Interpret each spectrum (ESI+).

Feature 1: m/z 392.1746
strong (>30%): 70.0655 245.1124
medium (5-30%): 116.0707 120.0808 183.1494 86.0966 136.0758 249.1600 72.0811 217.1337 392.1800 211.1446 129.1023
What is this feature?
By mass alone: 136.0758 C8H10NO+, 129.1023 C6H13N2O+, 120.0808 C8H10N+, 116.0707 C5H10NO2+, 86.0966 C5H12N+, 72.0811 C4H10N+, 70.0655 C4H8N+. No confident formula. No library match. Eluted at 4.2 min.

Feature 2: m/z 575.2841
strong (>30%): 70.0655 [C4H8N+]
medium (5-30%): 120.0809 [C8H10N+] 217.1340 [C13H17N2O+] 245.1289 [C14H17N2O2+] 226.1185 [C10H16N3O3+] 331.1618 [C13H23N4O6+] 86.0966 [C5H12N+] 428.2152 [C18H30N5O7+ (C9H9NO lost)]
weak (<5%): 86.0602 [C4H8NO+] 126.0547 [C6H8NO2+]
Identity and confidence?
[M+H]+ of C27H38N6O8; probably NC(=O)CCC(NC(=O)C1CCCN1C(=O)C1CCCN1C(=O)C(N)Cc1ccccc1)C(=O)NC(CO)C(=O)O or a near isomer. Class: Polypeptides. Confidence 0.73. Eluted at 4.5 min.
Ranked candidates for C27H38N6O8 [M+H]+: NC(=O)CCC(NC(=O)C1CCCN1C(=O)C1CCCN1C(=O)C(N)Cc1ccccc1)C(=O)NC(CO)C(=O)O: 0.73; none of these: 0.27

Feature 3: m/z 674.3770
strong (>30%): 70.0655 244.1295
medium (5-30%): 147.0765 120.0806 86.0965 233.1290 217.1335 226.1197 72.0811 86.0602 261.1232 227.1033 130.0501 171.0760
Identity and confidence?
By mass alone: 171.0760 C7H11N2O3+, 147.0765 C5H11N2O3+, 130.0501 C5H8NO3+, 120.0806 C8H10N+, 86.0965 C5H12N+, 86.0602 C4H8NO+, 72.0811 C4H10N+, 70.0655 C4H8N+. No confident formula. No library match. Eluted at 4.8 min.

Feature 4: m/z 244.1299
strong (>30%): 70.0655 [C4H8N+ (C6H10N2O4 lost)] 147.0766 [C5H11N2O3+ (C5H7NO lost)] 244.1295 [C10H18N3O4+ precursor]
medium (5-30%): 130.0500 [C5H8NO3+ (C5H10N2O lost)] 227.1026 [C10H15N2O4+ (NH3 lost)] 86.0966 [C5H12N+ (C5H6N2O4 lost)]
weak (<5%): 129.1023 [C6H13N2O+ (C4H5NO3 lost)]
What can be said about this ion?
[M+H]+ of C10H17N3O4; probably Pro-Gln, NC(=O)CCC(NC(=O)C1CCCN1)C(=O)O or a near isomer. Class: Carboxylic acids and derivatives. Confidence 0.83. Eluted at 4.9 min.
Ranked candidates for C10H17N3O4 [M+H]+: Pro-Gln, NC(=O)CCC(NC(=O)C1CCCN1)C(=O)O: 0.83; none of these: 0.17

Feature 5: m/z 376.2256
strong (>30%): 116.0708 [C5H10NO2+] 120.0810 [C8H10N+] 86.0966 [C5H12N+] 233.1652 [C14H21N2O+ (C6H9NO3 lost)]
medium (5-30%): 70.0655 [C4H8N+] 261.1602 [C15H21N2O2+ (C5H9NO2 lost)] 84.0446 [C4H6NO+]
weak (<5%): 110.0714 [C5H8N3+] 263.1398 [C14H19N2O3+ (C6H11NO lost)] 197.1288 [C10H17N2O2+ (C10H13NO2 lost)]
Which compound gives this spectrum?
[M+H]+ of C20H29N3O4; a weak lead is Leu-Phe-Pro, CC(C)CC(N)C(=O)NC(Cc1ccccc1)C(=O)N1CCCC1C(=O)O or something close to it. Class: Carboxylic acids and derivatives. Confidence 0.52. Eluted at 5.0 min.
Ranked candidates for C20H29N3O4 [M+H]+: Leu-Phe-Pro, CC(C)CC(N)C(=O)NC(Cc1ccccc1)C(=O)N1CCCC1C(=O)O: 0.25; Ile-Phe-Pro, CCC(C)C(N)C(=O)NC(Cc1ccccc1)C(=O)N1CCCC1C(=O)O: 0.09; Phe-Leu-Pro, CC(C)CC(NC(=O)C(N)Cc1ccccc1)C(=O)N1CCCC1C(=O)O: 0.04; Phe-Ile-Pro, CCC(C)C(NC(=O)C(N)Cc1ccccc1)C(=O)N1CCCC1C(=O)O: 0.04; none of these: 0.58

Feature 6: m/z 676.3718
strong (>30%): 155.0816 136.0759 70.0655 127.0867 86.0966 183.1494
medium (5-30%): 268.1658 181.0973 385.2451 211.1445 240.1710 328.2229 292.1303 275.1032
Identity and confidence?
By mass alone: 155.0816 C7H11N2O2+, 136.0759 C8H10NO+, 127.0867 C6H11N2O+, 86.0966 C5H12N+, 70.0655 C4H8N+. No confident formula. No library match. Eluted at 5.2 min.

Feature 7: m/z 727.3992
strong (>30%): 284.1246 70.0655 [C4H8N+] 155.0817 [C7H11N2O2+]
medium (5-30%): 514.2875 [C23H40N5O8+] 186.1239 [C8H16N3O2+] 397.2084 86.0966 [C5H12N+] 127.0868 [C6H11N2O+] 369.2139 256.1295 [C11H18N3O4+] 72.0812 [C4H10N+] 215.1392 [C10H19N2O3+] 197.1286 [C10H17N2O2+] 102.0552 [C4H8NO2+]
Which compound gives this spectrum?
Ion formula probably C32H55N8O11+. Confidence 0.64. Eluted at 5.3 min.

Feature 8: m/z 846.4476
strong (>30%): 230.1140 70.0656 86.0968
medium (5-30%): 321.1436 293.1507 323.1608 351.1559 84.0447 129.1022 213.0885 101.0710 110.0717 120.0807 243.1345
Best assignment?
By mass alone: 129.1022 C6H13N2O+, 120.0807 C8H10N+, 101.0710 C4H9N2O+, 86.0968 C5H12N+, 84.0447 C4H6NO+, 70.0656 C4H8N+. No confident formula. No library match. Eluted at 5.3 min.

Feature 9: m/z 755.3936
strong (>30%): 229.1548 [C11H21N2O3+] 70.0655 [C4H8N+] 212.1030 [C9H14N3O3+] 86.0966 [C5H12N+]
medium (5-30%): 440.2506 167.0816 [C8H11N2O2+] 184.1082 [C8H14N3O2+] 195.0764 [C9H11N2O3+] 183.1493 [C10H19N2O+]
What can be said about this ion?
Ion C33H55N8O12+, likely [M+H]+ of C33H54N8O12; structure open. Confidence 0.87. Eluted at 5.5 min.

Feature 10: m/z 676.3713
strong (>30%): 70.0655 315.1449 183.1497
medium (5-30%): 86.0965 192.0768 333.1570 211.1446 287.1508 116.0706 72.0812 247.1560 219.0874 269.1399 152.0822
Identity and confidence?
By mass alone: 152.0822 C7H10N3O+, 116.0706 C5H10NO2+, 86.0965 C5H12N+, 72.0812 C4H10N+, 70.0655 C4H8N+. No confident formula. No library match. Eluted at 5.9 min.

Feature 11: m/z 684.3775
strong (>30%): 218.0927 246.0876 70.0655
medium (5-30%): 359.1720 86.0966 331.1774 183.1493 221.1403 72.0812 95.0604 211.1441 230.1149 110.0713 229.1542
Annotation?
By mass alone: 110.0713 C5H8N3+, 95.0604 C5H7N2+, 86.0966 C5H12N+, 72.0812 C4H10N+, 70.0655 C4H8N+. No confident formula. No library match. Eluted at 6.0 min.

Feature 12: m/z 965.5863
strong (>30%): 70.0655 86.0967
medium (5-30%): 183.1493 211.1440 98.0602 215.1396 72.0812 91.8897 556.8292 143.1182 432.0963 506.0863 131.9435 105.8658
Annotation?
By mass alone: 143.1182 C7H15N2O+, 98.0602 C5H8NO+, 86.0967 C5H12N+, 72.0812 C4H10N+, 70.0655 C4H8N+. No confident formula. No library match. Eluted at 6.0 min.

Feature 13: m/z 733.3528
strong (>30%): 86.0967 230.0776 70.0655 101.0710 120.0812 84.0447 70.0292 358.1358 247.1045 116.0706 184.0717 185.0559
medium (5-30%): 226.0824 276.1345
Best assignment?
By mass alone: 120.0812 C8H10N+, 116.0706 C5H10NO2+, 101.0710 C4H9N2O+, 86.0967 C5H12N+, 84.0447 C4H6NO+, 70.0655 C4H8N+, 70.0292 C3H4NO+. No confident formula. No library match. Eluted at 6.3 min.

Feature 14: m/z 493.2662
strong (>30%): 70.0656 [C4H8N+] 251.1395 [C13H19N2O3+] 261.1237 [C14H17N2O3+] 279.1345 [C14H19N2O4+] 194.1176 [C11H16NO2+] 380.1820 [C18H26N3O6+ (C6H11NO lost)] 235.1082 [C12H15N2O3+] 215.1392 [C10H19N2O3+] 72.0812 [C4H10N+] 86.0966 [C5H12N+]
medium (5-30%): 116.0707 [C5H10NO2+] 475.2555 [C24H35N4O6+ (H2O lost)] 138.0553 [C7H8NO2+] 201.1230 [C9H17N2O3+]
Which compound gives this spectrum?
Ion C24H37N4O7+, likely [M+H]+ of C24H36N4O7; structure open. Confidence 0.90. Eluted at 6.5 min.

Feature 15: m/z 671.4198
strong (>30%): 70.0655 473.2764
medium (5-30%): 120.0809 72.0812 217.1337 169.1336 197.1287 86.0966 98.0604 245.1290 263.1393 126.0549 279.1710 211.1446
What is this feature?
By mass alone: 169.1336 C9H17N2O+, 126.0549 C6H8NO2+, 120.0809 C8H10N+, 98.0604 C5H8NO+, 86.0966 C5H12N+, 72.0812 C4H10N+, 70.0655 C4H8N+. No confident formula. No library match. Eluted at 6.8 min.

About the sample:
Species: Bacteroides thetaiotaomicron
MS platform: Q Exactive
Method: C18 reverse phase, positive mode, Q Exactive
Treatment: Mayonnaise extract
Extract: C18 SPE, methanol-water (1:1)
Time: 0 h
Medium: PSB
Strain: VPI-5482
Project: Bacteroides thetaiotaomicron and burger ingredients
